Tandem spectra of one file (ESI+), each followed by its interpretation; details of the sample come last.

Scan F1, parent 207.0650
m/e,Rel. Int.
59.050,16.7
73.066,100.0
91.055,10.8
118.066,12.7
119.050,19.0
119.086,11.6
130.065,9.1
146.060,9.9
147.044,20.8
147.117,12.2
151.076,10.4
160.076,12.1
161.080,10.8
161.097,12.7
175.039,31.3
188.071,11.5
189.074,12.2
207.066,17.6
Best ion formula, uncertain: C11H11O4+. Retention time: 648 s.

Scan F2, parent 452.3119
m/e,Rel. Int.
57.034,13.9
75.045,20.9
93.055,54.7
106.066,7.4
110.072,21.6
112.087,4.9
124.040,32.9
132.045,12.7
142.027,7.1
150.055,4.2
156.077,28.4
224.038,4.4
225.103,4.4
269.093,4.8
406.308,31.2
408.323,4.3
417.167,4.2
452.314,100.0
Ion C24H42N3O5+, likely [M+H]+ of C24H41N3O5; structure open. Confidence 0.78. Retention time: 651 s.
Chance of each structure for C24H41N3O5 [M+H]+: 0.13 O=C(O)CCCCCCCCCCCCCCCCC(=O)NC(Cc1cnc[nH]1)C(=O)O (in silico); 0.04 O=C(CCCCCCCC1OC1CCCCCCCCO)NC(Cc1cnc[nH]1)C(=O)O (in silico); 0.83 something else
Assigned peaks: m/z 57.034 C3H5O+; m/z 75.045 C3H7O2+; m/z 93.055 C3H9O3+; m/z 106.066 C7H8N+; m/z 110.072 C5H8N3+; m/z 112.087 C5H10N3+; m/z 124.040 C6H6NO2+; m/z 132.045 C8H6NO+; m/z 142.027 C6H6O4+•; m/z 150.055 C8H8NO2+; m/z 156.077 C6H10N3O2+; m/z 225.103 C14H13N2O+; m/z 406.308 C23H40N3O3+; m/z 408.323 C23H42N3O3+; m/z 452.314 C24H42N3O5+ (precursor)

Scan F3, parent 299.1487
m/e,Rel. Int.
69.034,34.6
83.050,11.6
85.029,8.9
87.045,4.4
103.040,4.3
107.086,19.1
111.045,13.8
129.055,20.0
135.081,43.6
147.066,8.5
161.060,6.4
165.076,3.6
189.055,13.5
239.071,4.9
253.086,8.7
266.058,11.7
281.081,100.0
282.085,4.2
Best ion formula, uncertain: C15H23O6+. This scan alone may not settle the call. Confidence 0.72. Retention time: 646 s.
Assigned peaks: m/z 69.034 C4H5O+; m/z 83.050 C5H7O+; m/z 85.029 C4H5O2+; m/z 87.045 C4H7O2+; m/z 103.040 C4H7O3+; m/z 107.086 C8H11+; m/z 111.045 C6H7O2+; m/z 129.055 C6H9O3+; m/z 135.081 C9H11O+; m/z 147.066 C6H11O4+; m/z 161.060 C10H9O2+

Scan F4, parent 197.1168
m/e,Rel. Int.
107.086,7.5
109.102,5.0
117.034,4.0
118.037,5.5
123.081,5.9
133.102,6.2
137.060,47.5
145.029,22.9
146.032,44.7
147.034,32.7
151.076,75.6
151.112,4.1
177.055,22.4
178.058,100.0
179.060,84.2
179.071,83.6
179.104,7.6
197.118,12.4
Best ion formula, uncertain: C11H17O3+. Some main peaks are unassigned, so the spectrum may be mixed. Retention time: 651 s.

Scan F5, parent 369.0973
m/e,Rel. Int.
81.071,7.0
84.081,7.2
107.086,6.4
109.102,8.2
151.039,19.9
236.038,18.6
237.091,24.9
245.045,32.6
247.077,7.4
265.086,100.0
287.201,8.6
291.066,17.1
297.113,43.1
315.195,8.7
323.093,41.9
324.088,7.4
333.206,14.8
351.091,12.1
Best ion formula, uncertain: C20H17O7+. Confidence 0.63. Retention time: 645 s.
Chance of each structure for C20H18O8 [M+H-H2O]+: 0.09 DCA-CC, COc1cc(C2Oc3c(OC)cc(C=CC(=O)O)cc3C2C(=O)O)ccc1O; 0.07 COc1cc(C=C2C(=O)OC(c3ccc(O)c(OC)c3)C2C(=O)O)ccc1O; 0.07 Dehydrodiferulic dilactone, COc1cc(C2OC(=O)C3C(c4ccc(O)c(OC)c4)OC(=O)C23)ccc1O; 0.03 COc1cc(C=C(C(=O)O)C(=Cc2ccc(O)c(OC)c2)C(=O)O)ccc1O; 0.74 something else
Assigned peaks: m/z 81.071 C6H9+; m/z 107.086 C8H11+; m/z 151.039 C8H7O3+; m/z 237.091 C16H13O2+; m/z 245.045 C13H9O5+; m/z 247.077 C17H11O2+; m/z 265.086 C17H13O3+; m/z 291.066 C18H11O4+; m/z 297.113 C18H17O4+; m/z 323.093 C19H15O5+

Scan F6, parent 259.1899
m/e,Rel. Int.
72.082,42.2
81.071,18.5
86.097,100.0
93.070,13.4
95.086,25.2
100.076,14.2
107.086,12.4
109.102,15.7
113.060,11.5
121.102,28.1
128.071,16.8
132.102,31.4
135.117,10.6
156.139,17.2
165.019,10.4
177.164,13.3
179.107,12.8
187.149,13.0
Fragments with one fitting formula: 113.060 C6H9O2+, 109.102 C8H13+, 95.086 C7H11+, 86.097 C5H12N+, 81.071 C6H9+, 72.082 C4H10N+. No confident formula. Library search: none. Retention time: 649 s.

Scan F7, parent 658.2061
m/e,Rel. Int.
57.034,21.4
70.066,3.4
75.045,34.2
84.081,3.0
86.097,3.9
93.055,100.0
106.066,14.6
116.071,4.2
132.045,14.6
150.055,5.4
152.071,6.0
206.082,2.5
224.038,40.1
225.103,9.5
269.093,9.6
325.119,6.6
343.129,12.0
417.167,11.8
Fragments with one fitting formula: 106.066 C7H8N+, 93.055 C3H9O3+, 75.045 C3H7O2+, 57.034 C3H5O+. No confident formula. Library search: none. Retention time: 649 s.

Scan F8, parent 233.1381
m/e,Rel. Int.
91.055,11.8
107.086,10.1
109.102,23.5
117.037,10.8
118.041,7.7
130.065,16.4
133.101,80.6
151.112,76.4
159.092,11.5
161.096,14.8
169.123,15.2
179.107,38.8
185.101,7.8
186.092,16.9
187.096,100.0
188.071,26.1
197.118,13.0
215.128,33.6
Composition C11H21O5+; not identified further. Confidence 0.97. Retention time: 648 s.
Assigned peaks: m/z 91.055 C7H7+; m/z 107.086 C8H11+; m/z 109.102 C8H13+; m/z 133.101 C10H13+; m/z 151.112 C10H15O+; m/z 161.096 C11H13O+; m/z 169.123 C10H17O2+; m/z 179.107 C11H15O2+; m/z 197.118 C11H17O3+; m/z 215.128 C11H19O4+

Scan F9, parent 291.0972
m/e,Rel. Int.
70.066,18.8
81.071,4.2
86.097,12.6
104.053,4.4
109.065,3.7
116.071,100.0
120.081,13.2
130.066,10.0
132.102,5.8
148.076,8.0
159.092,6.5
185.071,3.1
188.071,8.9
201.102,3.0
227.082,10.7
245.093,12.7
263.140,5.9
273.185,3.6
[M+H]+ of C14H14N2O5; probably Malonyltryptophan, O=C(O)CC(=O)NC(Cc1c[nH]c2ccccc12)C(=O)O or a near isomer. Confidence 0.72. Retention time: 651 s.
Chance of each structure for C14H14N2O5 [M+H]+: 0.20 Malonyltryptophan, O=C(O)CC(=O)NC(Cc1c[nH]c2ccccc12)C(=O)O; 0.80 something else
Assigned peaks: m/z 70.066 C4H8N+; m/z 81.071 C6H9+; m/z 116.071 C5H10NO2+; m/z 120.081 C8H10N+; m/z 130.066 C9H8N+; m/z 148.076 C9H10NO+; m/z 159.092 C10H11N2+; m/z 188.071 C11H10NO2+; m/z 227.082 C13H11N2O2+; m/z 245.093 C13H13N2O3+

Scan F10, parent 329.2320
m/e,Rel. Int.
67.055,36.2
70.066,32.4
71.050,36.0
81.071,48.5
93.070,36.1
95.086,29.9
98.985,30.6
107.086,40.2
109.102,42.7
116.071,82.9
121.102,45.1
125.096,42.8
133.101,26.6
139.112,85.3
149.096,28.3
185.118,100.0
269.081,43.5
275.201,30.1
Mass differences fit 3 H2O to 275.201. Fragments with one fitting formula: 133.101 C10H13+, 121.102 C9H13+, 116.071 C5H10NO2+, 109.102 C8H13+, 107.086 C8H11+, 95.086 C7H11+, 93.070 C7H9+, 81.071 C6H9+, 71.050 C4H7O+, 70.066 C4H8N+, 67.055 C5H7+. No confident formula. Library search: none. Retention time: 650 s.

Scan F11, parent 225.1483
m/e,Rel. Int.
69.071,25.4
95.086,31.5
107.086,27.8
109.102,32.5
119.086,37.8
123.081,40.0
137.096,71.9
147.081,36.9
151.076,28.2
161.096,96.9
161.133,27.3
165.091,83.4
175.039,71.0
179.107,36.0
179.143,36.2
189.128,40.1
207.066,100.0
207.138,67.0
Ion C13H21O3+, likely [M+H]+ of C13H20O3; structure open. Confidence 0.74. Retention time: 650 s.
Assigned peaks: m/z 69.071 C5H9+; m/z 95.086 C7H11+; m/z 107.086 C8H11+; m/z 109.102 C8H13+; m/z 119.086 C9H11+; m/z 123.081 C8H11O+; m/z 137.096 C9H13O+; m/z 147.081 C10H11O+; m/z 151.076 C9H11O2+; m/z 161.096 C11H13O+; m/z 161.133 C12H17+; m/z 165.091 C10H13O2+; m/z 179.107 C11H15O2+; m/z 179.143 C12H19O+; m/z 189.128 C13H17O+; m/z 207.138 C13H19O2+

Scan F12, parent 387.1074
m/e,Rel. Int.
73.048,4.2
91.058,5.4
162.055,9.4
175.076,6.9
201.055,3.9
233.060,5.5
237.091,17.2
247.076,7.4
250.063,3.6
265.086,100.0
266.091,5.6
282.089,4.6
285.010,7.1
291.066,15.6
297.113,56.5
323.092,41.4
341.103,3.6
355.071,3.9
Tentatively DCA-CC, COc1cc(C2Oc3c(OC)cc(C=CC(=O)O)cc3C2C(=O)O)ccc1O or a related isomer (C20H18O8, [M+H]+). Confidence 0.54. Retention time: 642 s.
Chance of each structure for C20H18O8 [M+H]+: 0.08 COc1cc(C=C2C(=O)OC(c3ccc(O)c(OC)c3)C2C(=O)O)ccc1O; 0.06 COc1cc(C=C(C(=O)O)C(=Cc2ccc(O)c(OC)c2)C(=O)O)ccc1O; 0.05 DCA-CC, COc1cc(C2Oc3c(OC)cc(C=CC(=O)O)cc3C2C(=O)O)ccc1O; 0.03 COc1cc(C=C(C(=O)O)c2c(C=CC(=O)O)ccc(OC)c2O)ccc1O; 0.78 something else
Assigned peaks: m/z 175.076 C11H11O2+; m/z 233.060 C16H9O2+; m/z 237.091 C16H13O2+; m/z 247.076 C17H11O2+; m/z 265.086 C17H13O3+; m/z 291.066 C18H11O4+; m/z 297.113 C18H17O4+; m/z 323.092 C19H15O5+

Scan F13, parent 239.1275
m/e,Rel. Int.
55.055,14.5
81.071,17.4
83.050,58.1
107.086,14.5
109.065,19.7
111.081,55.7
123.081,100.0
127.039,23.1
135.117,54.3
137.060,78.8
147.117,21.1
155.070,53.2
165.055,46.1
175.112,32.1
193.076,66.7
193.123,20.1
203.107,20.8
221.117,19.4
Best ion formula, uncertain: C13H19O4+. Confidence 0.81. Retention time: 645 s.
Assigned peaks: m/z 55.055 C4H7+; m/z 81.071 C6H9+; m/z 83.050 C5H7O+; m/z 107.086 C8H11+; m/z 109.065 C7H9O+; m/z 111.081 C7H11O+; m/z 123.081 C8H11O+; m/z 127.039 C6H7O3+; m/z 135.117 C10H15+; m/z 137.060 C8H9O2+; m/z 147.117 C11H15+; m/z 155.070 C8H11O3+; m/z 165.055 C9H9O3+; m/z 175.112 C12H15O+; m/z 193.123 C12H17O2+; m/z 203.107 C13H15O2+

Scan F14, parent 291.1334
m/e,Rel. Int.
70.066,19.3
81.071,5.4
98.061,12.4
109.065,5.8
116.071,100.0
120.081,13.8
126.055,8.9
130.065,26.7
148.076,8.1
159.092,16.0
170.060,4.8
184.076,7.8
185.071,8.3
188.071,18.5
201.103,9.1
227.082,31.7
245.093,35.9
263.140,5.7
Best ion formula, uncertain: C15H19N2O4+. This spectrum alone may not be enough to confirm it. Confidence 0.79. Retention time: 649 s.
Chance of each structure for C15H18N2O4 [M+H]+: 0.46 COC(=O)CCC1NC(=O)C(Cc2ccccc2)NC1=O; 0.54 something else
Assigned peaks: m/z 70.066 C4H8N+; m/z 81.071 C6H9+; m/z 98.061 C5H8NO+; m/z 109.065 C7H9O+; m/z 116.071 C5H10NO2+; m/z 120.081 C8H10N+; m/z 126.055 C6H8NO2+; m/z 130.065 C9H8N+; m/z 148.076 C9H10NO+; m/z 159.092 C10H11N2+; m/z 170.060 C11H8NO+; m/z 184.076 C12H10NO+; m/z 185.071 C11H9N2O+; m/z 188.071 C11H10NO2+; m/z 201.103 C12H13N2O+; m/z 227.082 C13H11N2O2+; m/z 245.093 C13H13N2O3+; m/z 263.140 C14H19N2O3+

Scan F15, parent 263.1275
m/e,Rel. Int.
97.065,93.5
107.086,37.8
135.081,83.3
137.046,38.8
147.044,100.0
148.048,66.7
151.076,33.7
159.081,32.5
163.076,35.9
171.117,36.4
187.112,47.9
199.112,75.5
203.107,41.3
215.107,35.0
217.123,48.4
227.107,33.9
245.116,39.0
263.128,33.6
Mass differences fit 2 H2O to 227.107, CH2O2 to 217.123, C2H4O2 to 203.107, CH2O2 + H2O to 199.112. Fragments with one fitting formula: 171.117 C13H15+, 107.086 C8H11+, 97.065 C6H9O+. No confident formula. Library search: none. Retention time: 646 s.

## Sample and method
Species: Mus musculus
Acquired on: Q-Exactive
Preparation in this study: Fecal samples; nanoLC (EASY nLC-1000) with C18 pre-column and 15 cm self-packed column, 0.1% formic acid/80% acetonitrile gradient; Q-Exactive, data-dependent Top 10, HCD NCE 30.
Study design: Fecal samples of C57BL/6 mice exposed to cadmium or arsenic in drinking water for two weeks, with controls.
Medium: drinking water
Method: nanoLC Q-Exactive positive DDA
Strain: C57BL/6
Time: 2 weeks exposure
Material: feces
Dataset: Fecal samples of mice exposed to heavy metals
